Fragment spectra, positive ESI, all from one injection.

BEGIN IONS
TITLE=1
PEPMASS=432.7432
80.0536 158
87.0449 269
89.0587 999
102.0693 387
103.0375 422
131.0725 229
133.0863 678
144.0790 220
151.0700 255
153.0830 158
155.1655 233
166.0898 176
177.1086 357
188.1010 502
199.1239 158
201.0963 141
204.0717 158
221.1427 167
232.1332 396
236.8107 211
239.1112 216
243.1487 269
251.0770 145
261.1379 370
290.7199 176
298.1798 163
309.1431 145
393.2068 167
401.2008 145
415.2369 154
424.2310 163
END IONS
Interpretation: Low-mass fragments fit 89.0587 C4H9O2+. Possible markers: 89.0587 (polyethylene glycol unit). Formula: undetermined. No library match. RT = 3.3 min

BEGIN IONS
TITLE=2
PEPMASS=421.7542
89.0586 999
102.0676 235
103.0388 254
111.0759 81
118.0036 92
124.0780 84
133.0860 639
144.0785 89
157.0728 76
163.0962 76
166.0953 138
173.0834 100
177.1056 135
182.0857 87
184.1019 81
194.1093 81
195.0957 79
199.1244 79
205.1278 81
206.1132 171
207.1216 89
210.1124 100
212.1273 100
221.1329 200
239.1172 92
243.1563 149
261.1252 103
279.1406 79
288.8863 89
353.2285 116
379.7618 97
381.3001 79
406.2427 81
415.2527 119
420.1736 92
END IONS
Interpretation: Low-mass fragments fit 103.0388 C4H7O3+, 89.0586 C4H9O2+. Possible markers: 89.0586 (polyethylene glycol unit). Formula: undetermined. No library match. RT = 3.3 min

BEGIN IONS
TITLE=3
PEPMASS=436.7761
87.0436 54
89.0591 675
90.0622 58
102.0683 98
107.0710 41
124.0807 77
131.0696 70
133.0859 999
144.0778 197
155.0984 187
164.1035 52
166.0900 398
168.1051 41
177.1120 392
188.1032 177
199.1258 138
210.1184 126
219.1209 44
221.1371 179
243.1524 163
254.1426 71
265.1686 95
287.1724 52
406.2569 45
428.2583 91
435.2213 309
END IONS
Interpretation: Low-mass fragments fit 89.0591 C4H9O2+, 87.0436 C4H7O2+. Possible markers: 89.0591 (polyethylene glycol unit). Formula: undetermined. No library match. RT = 3.3 min

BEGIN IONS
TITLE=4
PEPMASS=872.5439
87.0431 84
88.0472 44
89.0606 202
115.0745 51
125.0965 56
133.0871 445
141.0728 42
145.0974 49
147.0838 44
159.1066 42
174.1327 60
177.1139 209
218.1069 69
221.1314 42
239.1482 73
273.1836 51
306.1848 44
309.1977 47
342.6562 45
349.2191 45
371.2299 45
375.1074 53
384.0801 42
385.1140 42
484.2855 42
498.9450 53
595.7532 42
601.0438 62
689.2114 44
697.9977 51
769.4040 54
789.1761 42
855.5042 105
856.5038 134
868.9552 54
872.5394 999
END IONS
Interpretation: Ion formula probably C38H82NO20+. RT = 3.3 min

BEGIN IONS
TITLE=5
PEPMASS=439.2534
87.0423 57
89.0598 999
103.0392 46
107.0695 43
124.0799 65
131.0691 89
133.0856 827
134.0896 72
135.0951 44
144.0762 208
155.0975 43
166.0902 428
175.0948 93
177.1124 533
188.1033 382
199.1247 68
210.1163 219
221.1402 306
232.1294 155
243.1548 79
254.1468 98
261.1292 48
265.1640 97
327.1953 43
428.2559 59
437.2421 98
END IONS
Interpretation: Ion formula probably C20H39O10+. This ion alone may not settle the call. Estimated probability 0.73. RT = 3.3 min.
Peak assignments: m/z 89.0598 C4H9O2+ | m/z 103.0392 C4H7O3+ | m/z 107.0695 C4H11O3+ | m/z 131.0691 C6H11O3+ | m/z 177.1124 C8H17O4+ | m/z 265.1640 C12H25O6+

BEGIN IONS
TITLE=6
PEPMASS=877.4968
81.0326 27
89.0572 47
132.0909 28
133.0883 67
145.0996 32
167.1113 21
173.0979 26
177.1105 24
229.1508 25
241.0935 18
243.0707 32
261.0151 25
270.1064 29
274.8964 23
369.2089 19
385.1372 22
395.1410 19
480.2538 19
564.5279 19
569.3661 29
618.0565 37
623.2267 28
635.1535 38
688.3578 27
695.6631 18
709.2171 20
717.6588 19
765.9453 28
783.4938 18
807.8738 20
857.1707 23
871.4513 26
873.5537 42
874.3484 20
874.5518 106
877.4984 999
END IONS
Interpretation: Ion formula probably C38H78NaO20+. This ion alone may not settle the call. RT = 3.3 min

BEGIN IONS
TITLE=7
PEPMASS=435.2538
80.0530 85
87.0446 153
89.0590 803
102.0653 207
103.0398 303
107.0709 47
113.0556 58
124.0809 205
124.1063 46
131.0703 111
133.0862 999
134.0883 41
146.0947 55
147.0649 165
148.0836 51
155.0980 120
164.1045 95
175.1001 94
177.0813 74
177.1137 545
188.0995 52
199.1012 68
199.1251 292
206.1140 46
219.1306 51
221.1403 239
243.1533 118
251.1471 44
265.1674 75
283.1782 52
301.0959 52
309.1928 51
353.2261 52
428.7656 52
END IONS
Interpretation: Low-mass fragments fit 131.0703 C6H11O3+, 103.0398 C4H7O3+, 102.0653 C3H8N3O+, 89.0590 C4H9O2+, 87.0446 C4H7O2+. Possible markers: 89.0590 (polyethylene glycol unit). Formula: undetermined. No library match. RT = 3.3 min

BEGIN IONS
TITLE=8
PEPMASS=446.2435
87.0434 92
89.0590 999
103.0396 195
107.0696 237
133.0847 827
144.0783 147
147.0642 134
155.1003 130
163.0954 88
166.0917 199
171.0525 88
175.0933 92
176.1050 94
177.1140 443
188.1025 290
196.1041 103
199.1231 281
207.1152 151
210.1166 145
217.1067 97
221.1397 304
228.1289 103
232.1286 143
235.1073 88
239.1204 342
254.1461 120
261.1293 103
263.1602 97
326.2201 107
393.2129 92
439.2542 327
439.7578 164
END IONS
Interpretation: Likely magnesium adduct ion: MgC14H38N4O10+. Estimated probability 0.69. RT = 3.3 min

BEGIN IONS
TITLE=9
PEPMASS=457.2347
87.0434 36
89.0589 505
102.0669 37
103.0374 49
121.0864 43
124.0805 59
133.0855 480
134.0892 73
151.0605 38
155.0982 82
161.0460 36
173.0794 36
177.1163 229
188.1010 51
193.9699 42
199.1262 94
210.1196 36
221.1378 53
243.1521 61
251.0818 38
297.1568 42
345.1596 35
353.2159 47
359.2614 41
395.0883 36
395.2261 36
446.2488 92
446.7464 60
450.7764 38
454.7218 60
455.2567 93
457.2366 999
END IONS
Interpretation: Low-mass fragments fit 121.0864 C5H13O3+, 89.0589 C4H9O2+, 87.0434 C4H7O2+. Possible markers: 89.0589 (polyethylene glycol unit). Formula: undetermined. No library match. RT = 3.4 min

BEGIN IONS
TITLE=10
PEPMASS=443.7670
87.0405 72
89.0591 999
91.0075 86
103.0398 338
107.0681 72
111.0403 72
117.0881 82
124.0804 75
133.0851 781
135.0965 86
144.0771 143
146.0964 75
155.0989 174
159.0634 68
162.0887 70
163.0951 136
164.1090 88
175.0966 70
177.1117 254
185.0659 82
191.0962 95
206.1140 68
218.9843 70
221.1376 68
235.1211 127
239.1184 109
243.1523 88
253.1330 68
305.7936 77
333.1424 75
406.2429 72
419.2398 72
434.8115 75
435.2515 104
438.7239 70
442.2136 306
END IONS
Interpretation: Low-mass fragments fit 146.0964 C10H12N+, 89.0591 C4H9O2+. Possible markers: 89.0591 (polyethylene glycol unit). Formula: undetermined. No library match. RT = 3.4 min

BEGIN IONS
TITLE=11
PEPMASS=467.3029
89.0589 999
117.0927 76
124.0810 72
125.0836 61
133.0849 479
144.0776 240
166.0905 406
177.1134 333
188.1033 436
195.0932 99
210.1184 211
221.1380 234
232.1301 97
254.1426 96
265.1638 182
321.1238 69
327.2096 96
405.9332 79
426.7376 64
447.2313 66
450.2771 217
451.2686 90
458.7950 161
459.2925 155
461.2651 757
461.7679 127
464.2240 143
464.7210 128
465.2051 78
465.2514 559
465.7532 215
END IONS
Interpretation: Ion formula probably C26H43O7+. This scan alone may not settle the call. RT = 3.4 min

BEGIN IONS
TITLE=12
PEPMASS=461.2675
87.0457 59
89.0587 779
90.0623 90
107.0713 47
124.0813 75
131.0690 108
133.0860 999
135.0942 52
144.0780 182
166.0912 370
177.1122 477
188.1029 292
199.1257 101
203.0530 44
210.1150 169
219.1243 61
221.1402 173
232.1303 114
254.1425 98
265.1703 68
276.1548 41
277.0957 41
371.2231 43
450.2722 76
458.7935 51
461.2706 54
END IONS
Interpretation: Low-mass fragments fit 89.0587 C4H9O2+. Possible markers: 89.0587 (polyethylene glycol unit). Formula candidates: C22H41N2O6S+ (77% of fragment height). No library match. RT = 3.4 min

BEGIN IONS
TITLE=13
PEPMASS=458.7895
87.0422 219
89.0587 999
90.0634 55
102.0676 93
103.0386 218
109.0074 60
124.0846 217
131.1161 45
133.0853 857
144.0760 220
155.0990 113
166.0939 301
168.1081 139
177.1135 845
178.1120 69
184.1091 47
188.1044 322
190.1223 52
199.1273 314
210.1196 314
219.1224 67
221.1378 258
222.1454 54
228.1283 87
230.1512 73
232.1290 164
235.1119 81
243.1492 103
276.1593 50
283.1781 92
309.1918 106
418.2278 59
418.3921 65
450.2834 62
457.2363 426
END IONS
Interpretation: Low-mass fragments fit 144.0760 C5H10N3O2+, 103.0386 C4H7O3+, 89.0587 C4H9O2+. Possible markers: 89.0587 (polyethylene glycol unit). Formula: undetermined. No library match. RT = 3.4 min

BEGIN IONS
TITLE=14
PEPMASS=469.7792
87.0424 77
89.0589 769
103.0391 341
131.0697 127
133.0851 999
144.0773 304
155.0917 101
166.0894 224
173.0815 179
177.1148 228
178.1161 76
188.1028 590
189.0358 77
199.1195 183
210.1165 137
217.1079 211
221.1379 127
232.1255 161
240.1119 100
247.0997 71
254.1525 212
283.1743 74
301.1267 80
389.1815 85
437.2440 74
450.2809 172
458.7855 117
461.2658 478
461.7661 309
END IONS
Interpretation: Low-mass fragments fit 155.0917 C6H11N4O+, 103.0391 C4H7O3+, 89.0589 C4H9O2+. Possible markers: 89.0589 (polyethylene glycol unit). Formula: undetermined. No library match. RT = 3.4 min

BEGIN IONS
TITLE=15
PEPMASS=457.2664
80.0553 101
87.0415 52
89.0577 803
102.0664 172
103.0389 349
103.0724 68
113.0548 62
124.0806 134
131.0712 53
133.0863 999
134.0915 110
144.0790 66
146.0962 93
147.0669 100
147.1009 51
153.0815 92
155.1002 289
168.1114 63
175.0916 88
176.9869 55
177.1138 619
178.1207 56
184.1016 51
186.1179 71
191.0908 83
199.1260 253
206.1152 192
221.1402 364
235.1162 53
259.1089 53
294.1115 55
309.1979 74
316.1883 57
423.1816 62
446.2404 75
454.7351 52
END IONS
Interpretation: Ion formula probably C20H41O11+. This scan alone may not settle the call. RT = 3.4 min

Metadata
Species: Homo sapiens
Mass spectrometer: maXis impact HD
Extract: 90% ethanol-water
Method: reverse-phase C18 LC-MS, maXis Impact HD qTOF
Material: stool (fecal swab)
Project: American Gut Phase 1 - Metabolomics
Keywords: human, stool, fecal, metabolome
